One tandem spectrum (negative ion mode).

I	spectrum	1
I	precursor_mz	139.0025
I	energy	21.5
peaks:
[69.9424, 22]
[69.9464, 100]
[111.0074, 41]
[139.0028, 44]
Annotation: Reads as inorganic or metal-containing ion. Estimated probability 0.80. It comes off at 2346 s.

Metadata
Source: Solanum lycopersicum
Instrument: Thermo Q Exactive Plus Orbitrap
Sample: method: C30 reversed phase, negative mode; material: roots; extract: isopropanol/chloroform/methanol lipid extraction; treatment: hypoxia (48 h waterlogging); strain: Moneymaker
Title: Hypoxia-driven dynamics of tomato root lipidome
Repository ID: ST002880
